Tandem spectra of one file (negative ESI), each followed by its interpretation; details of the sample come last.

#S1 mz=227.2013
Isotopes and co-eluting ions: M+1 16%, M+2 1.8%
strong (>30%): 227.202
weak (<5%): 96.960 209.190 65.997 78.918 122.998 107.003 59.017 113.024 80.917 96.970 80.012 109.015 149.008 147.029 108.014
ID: Ion formula probably C14H27O2-. It comes off at 51 s. Collision energy 30.

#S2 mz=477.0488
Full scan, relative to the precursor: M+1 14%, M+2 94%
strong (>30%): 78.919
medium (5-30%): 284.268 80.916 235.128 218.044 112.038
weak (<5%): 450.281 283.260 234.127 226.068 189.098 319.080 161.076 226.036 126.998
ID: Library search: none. Candidate ion formulas, none certain: C21H17BrF3N4O- 0.13. It comes off at 51 s. Collision energy 30.

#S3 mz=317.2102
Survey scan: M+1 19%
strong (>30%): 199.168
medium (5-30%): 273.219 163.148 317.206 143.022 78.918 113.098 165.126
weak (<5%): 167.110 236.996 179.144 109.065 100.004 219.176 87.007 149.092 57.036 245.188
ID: Ion formula probably C20H29O3-. Estimated probability 0.69. It comes off at 51 s. Collision energy 30.
Fragment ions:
- 199.168: C12H23O2-
- 163.148: C12H19-
- 113.098: C7H13O-

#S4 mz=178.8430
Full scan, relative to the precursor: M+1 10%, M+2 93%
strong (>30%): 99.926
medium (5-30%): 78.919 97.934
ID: Likely inorganic or metal-containing ion. Estimated probability 0.80. It comes off at 52 s. Collision energy 30.

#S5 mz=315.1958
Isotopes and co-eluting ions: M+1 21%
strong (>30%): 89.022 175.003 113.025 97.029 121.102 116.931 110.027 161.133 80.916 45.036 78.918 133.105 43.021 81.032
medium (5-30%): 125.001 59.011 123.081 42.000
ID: Ion formula probably C20H27O3-. Some main peaks are unassigned, so the spectrum may be mixed. It comes off at 52 s. Collision energy 30.

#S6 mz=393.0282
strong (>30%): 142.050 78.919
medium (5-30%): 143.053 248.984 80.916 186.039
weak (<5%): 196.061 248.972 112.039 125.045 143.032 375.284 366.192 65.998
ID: Probably not a sample metabolite as such: magnesium adduct ion, MgC13H14O11Na-. Estimated probability 0.50. The spectrum may be mixed. It comes off at 52 s. Collision energy 30.

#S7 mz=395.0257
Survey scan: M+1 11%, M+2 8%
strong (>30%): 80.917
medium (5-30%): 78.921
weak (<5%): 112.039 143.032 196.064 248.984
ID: Likely inorganic or metal-containing ion. Estimated probability 0.80. It comes off at 52 s. Collision energy 30.

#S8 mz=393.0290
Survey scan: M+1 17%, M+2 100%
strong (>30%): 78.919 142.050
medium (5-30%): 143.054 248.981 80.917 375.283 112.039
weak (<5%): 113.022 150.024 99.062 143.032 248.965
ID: Probably not a sample metabolite as such: magnesium adduct ion, MgC13H14O11Na-. Estimated probability 0.50. It comes off at 53 s. Collision energy 30.

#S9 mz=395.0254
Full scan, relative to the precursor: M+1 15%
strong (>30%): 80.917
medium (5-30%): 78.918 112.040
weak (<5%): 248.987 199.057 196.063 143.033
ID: Likely inorganic or metal-containing ion. Estimated probability 0.80. It comes off at 53 s. Collision energy 30.

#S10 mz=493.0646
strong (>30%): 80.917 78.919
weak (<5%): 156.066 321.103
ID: Likely inorganic or metal-containing ion. Estimated probability 0.80. It comes off at 53 s. Collision energy 30.

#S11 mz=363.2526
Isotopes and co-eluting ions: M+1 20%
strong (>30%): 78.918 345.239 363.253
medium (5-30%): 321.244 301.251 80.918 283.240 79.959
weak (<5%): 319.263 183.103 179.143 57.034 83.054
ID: Ion formula probably C22H35O4-. It comes off at 53 s. Collision energy 30.

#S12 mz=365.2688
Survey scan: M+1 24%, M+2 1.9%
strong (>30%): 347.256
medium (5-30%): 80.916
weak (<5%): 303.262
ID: Ion C22H37O4-, likely [M-H]- of C22H38O4; structure open. Estimated probability 0.75. It comes off at 53 s. Collision energy 30.
Fragment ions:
- 347.256: C22H35O3-
Chance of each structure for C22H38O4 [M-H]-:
- CCCCC(C)(C)C=CCC1C(O)CC(=O)C1CCCCCCC(=O)O (0.12)
- 8,13-dimethylicosa-8,12-dienedioic acid, CC(=CCCC=C(C)CCCCCCC(=O)O)CCCCCCC(=O)O (0.05)
- other (0.83)

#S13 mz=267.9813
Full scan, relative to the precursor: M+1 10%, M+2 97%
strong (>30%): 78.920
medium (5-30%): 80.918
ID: Likely inorganic or metal-containing ion. Estimated probability 0.80. It comes off at 54 s. Collision energy 30.

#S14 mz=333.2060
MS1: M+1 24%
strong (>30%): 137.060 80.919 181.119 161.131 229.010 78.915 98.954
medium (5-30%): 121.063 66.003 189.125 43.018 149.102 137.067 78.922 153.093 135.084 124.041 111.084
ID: Ion formula probably C20H29O4-. Some main peaks are unassigned, so the spectrum may be mixed. It comes off at 54 s. Collision energy 30.

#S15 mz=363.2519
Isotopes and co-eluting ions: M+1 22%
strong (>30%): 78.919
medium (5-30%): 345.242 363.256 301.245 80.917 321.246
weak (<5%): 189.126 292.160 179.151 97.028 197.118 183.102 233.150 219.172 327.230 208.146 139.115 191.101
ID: Ion formula probably C22H35O4-. Some main peaks are unassigned, so the spectrum may be mixed. It comes off at 54 s. Collision energy 30.

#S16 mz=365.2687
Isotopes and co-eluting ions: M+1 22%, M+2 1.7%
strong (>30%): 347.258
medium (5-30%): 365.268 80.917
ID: Ion C22H37O4-, likely [M-H]- of C22H38O4; structure open. Estimated probability 0.75. It comes off at 54 s. Collision energy 30.
Fragment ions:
- 365.268: precursor
- 347.258: C22H35O3-
Chance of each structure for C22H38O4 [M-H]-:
- CCCCC(C)(C)C=CCC1C(O)CC(=O)C1CCCCCCC(=O)O (0.12)
- 8,13-dimethylicosa-8,12-dienedioic acid, CC(=CCCC=C(C)CCCCCCC(=O)O)CCCCCCC(=O)O (0.05)
- other (0.83)

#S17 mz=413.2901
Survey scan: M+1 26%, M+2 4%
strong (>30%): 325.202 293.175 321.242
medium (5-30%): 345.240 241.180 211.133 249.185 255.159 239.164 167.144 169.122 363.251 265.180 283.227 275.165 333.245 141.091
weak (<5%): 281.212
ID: Ion formula probably C23H41O6-. Estimated probability 0.59. It comes off at 55 s. Collision energy 30.
Fragment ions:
- 363.251: C22H35O4-
- 345.240: C22H33O3-
- 333.245: C21H33O3-
- 325.202: C18H29O5-
- 321.242: C20H33O3-
- 283.227: C17H31O3-
- 281.212: C17H29O3-
- 265.180: C16H25O3-
- 255.159: C14H23O4-
- 249.185: C16H25O2-
- 241.180: C14H25O3-
- 239.164: C14H23O3-
- 211.133: C12H19O3-
- 169.122: C10H17O2-
- 167.144: C11H19O-
- 141.091: C8H13O2-

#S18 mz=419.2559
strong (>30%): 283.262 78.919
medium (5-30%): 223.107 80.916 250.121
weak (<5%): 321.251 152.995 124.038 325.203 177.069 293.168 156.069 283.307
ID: Ion formula probably C21H40O6P-. Estimated probability 0.67. It comes off at 55 s. Collision energy 30.
Fragment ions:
- 283.262: C18H35O2-
Chance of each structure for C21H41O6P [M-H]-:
- CPA(18:0/0:0), CCCCCCCCCCCCCCCCCC(=O)OCC1COP(=O)(O)O1 (0.46)
- other (0.54)

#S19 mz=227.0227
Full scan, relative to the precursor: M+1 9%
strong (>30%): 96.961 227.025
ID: Ion C6H11O7S-, likely [M-H]- of C6H12O7S; structure open. Estimated probability 0.88. It comes off at 55 s. Collision energy 30.
Fragment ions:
- 227.025: precursor
- 96.961: HO4S-

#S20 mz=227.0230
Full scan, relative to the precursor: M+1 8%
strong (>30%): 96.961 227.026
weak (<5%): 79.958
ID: Ion C6H11O7S-, likely [M-H]- of C6H12O7S; structure open. Estimated probability 0.88. It comes off at 56 s. Collision energy 30.
Fragment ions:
- 96.961: HO4S-

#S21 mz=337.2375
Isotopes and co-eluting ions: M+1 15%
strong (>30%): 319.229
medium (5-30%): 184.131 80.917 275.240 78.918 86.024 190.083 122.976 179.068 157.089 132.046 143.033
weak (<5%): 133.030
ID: Ion C20H33O4-, likely [M-H]- of C20H34O4; structure open. A better scan would help confirm this. Estimated probability 0.74. It comes off at 56 s. Collision energy 30.
Fragment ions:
- 319.229: C20H31O3-
- 275.240: C19H31O-
- 157.089: C8H13O3-
- 143.033: C6H7O4-

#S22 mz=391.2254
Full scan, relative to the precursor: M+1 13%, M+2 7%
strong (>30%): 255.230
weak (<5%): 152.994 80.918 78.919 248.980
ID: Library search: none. Candidate ion formulas, none certain: C19H36O6P- 0.64. If right, neutral C19H37O6P, [M-H]-. Assuming C19H36O6P-: main product ions: 255.230 C16H31O2-, 152.994 C3H6O5P-. It comes off at 56 s. Collision energy 30.

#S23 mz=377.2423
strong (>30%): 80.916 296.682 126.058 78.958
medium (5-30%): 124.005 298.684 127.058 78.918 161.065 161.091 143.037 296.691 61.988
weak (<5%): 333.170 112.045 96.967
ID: Ion formula probably C19H38O5P-. A better scan would help confirm this. The spectrum may be mixed. It comes off at 56 s. Collision energy 30.

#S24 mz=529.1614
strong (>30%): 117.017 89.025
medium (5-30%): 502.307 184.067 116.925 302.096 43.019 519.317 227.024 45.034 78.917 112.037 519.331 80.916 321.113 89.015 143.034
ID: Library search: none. Formula: undetermined. Small ions: 45.034 C2H5O-, 43.019 C2H3O-. It comes off at 56 s. Collision energy 30.

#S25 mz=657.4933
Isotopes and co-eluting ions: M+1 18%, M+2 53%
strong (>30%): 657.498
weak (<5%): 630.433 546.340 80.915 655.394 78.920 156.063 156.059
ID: Ion formula probably C36H70N2O6P-. A better scan would help confirm this. It comes off at 57 s. Collision energy 30.

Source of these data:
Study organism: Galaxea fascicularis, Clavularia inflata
Acquired on: ABI Sciex 6600 TripleTOF
Preparation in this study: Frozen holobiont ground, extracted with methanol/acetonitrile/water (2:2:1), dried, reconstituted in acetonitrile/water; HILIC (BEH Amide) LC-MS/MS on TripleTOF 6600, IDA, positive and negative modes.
Sample: time: 72 h; method: HILIC, negative mode; treatment: control (27 °C); material: whole coral holobiont
Dataset: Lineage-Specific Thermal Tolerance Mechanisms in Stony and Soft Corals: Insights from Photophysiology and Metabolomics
